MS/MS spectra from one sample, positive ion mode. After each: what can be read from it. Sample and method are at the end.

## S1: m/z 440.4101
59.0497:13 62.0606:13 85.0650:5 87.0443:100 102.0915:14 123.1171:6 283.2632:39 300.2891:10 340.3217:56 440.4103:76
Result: Likely formula C27H53NO3 ([M+H]+, ion C27H54NO3+). Retention 414 s.
Peak formulas, by exact mass: 440.4103 precursor; 340.3217 C21H42NO2+; 300.2891 C18H38NO2+; 283.2632 C18H35O2+; 123.1171 C9H15+; 102.0915 C5H12NO+; 87.0443 C4H7O2+; 85.0650 C5H9O+; 62.0606 C2H8NO+; 59.0497 C3H7O+
Structure candidates for C27H53NO3 [M+H]+, most likely first: CCCCCCCCCCCCCCCC(=O)OCCN1C(C)(C)CC(O)CC1(C)C (in silico): 0.13; none of these: 0.87

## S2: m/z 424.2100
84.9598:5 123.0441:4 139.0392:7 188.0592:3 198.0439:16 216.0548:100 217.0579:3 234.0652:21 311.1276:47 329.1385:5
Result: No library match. Candidate ion formulas, none certain: C23H31NNaO5+ 0.09. Retention 65 s.

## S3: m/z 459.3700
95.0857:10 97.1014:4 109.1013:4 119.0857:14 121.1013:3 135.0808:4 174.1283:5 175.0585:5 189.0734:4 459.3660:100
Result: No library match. No formula scored well. Fragments with one fitting formula: 174.1283 C12H16N+, 135.0808 C9H11O+, 119.0857 C9H11+, 109.1013 C8H13+, 97.1014 C7H13+, 95.0857 C7H11+. Retention 423 s.

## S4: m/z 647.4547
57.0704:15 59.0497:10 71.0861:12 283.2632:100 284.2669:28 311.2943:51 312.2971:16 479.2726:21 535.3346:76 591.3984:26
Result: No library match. No formula scored well. Fragments with one fitting formula: 71.0861 C5H11+, 59.0497 C3H7O+, 57.0704 C4H9+. Retention 455 s.

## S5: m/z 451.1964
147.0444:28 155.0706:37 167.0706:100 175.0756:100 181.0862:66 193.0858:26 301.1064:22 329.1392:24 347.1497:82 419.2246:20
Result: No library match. Candidate ion formulas, none certain: C23H31O9+ 0.73. If right, neutral C23H30O9, [M+H]+. If C23H31O9+: fragment formulas: 347.1497 C19H23O6+, 329.1392 C19H21O5+, 301.1064 C17H17O5+, 193.0858 C11H13O3+, 181.0862 C10H13O3+, 175.0756 C11H11O2+, 167.0706 C9H11O3+, 155.0706 C8H11O3+, 147.0444 C9H7O2+. Retention 149 s.

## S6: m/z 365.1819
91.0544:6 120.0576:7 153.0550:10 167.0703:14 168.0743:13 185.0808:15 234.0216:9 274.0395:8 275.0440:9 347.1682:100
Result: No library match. No formula scored well. Fragments with one fitting formula: 153.0550 C8H9O3+, 91.0544 C7H7+. Retention 103 s.

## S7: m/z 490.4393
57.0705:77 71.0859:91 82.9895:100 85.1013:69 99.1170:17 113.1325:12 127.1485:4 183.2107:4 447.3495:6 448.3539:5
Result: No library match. No formula scored well. Fragments with one fitting formula: 113.1325 C8H17+, 99.1170 C7H15+, 85.1013 C6H13+, 71.0859 C5H11+, 57.0705 C4H9+. Retention 429 s.

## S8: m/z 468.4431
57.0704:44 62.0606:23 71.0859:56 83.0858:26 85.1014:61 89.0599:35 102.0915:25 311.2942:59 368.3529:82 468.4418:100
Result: Tentative composition C29H58NO3+. This scan alone may not settle the call. Retention 318 s.
Peak formulas, by exact mass: 468.4418 precursor; 368.3529 C23H46NO2+; 311.2942 C20H39O2+; 102.0915 C5H12NO+; 85.1014 C6H13+; 83.0858 C6H11+; 71.0859 C5H11+; 62.0606 C2H8NO+; 57.0704 C4H9+
Structure candidates for C29H57NO3 [M+H]+, most likely first: CCCCCCCCCCCCCCCCCC(=O)OCCN1C(C)(C)CC(O)CC1(C)C: 0.26; none of these: 0.74

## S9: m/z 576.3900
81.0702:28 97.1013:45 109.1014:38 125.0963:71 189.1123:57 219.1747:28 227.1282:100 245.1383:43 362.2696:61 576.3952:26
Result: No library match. Candidate ion formulas, none certain: C33H54NO7+ 0.83. If C33H54NO7+: fragment formulas: 362.2696 C22H36NO3+, 245.1383 C12H21O5+, 227.1282 C12H19O4+, 219.1747 C15H23O+, 189.1123 C9H17O4+, 125.0963 C8H13O+, 109.1014 C8H13+, 97.1013 C7H13+, 81.0702 C6H9+. Retention 299 s.

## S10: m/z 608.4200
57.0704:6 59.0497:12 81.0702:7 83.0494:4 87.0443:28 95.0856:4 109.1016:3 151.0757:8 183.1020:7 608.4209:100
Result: Tentative composition C36H60NNaO3P+. This ion alone may not settle the call. Retention 427 s.

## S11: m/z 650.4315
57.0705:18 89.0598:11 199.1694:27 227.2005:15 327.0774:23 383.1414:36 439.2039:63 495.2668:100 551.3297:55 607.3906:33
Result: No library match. No formula scored well. Fragments with one fitting formula: 89.0598 C4H9O2+, 57.0705 C4H9+. Retention 414 s.

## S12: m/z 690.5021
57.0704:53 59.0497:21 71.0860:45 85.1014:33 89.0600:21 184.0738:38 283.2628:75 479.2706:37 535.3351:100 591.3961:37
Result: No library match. No formula scored well. Fragments with one fitting formula: 89.0600 C4H9O2+, 85.1014 C6H13+, 71.0860 C5H11+, 59.0497 C3H7O+, 57.0704 C4H9+. Possible markers: 89.0600 (polyethylene glycol unit). Retention 454 s.

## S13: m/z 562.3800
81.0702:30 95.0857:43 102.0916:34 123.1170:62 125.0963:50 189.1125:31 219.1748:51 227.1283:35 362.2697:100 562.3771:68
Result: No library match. No formula scored well. Fragments with one fitting formula: 123.1170 C9H15+, 102.0916 C5H12NO+, 95.0857 C7H11+, 81.0702 C6H9+. Retention 285 s.

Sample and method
Organism: Homo sapiens
Mass spectrometer: Q Exactive
Preparation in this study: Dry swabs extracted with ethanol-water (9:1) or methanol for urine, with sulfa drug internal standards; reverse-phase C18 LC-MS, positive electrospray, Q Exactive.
Material: vagina
Extract: ethanol-water (9:1)
Method: C18 positive ESI, Q Exactive
Clinical group: healthy
Title: Amerindians UrbanizationGradient
Repository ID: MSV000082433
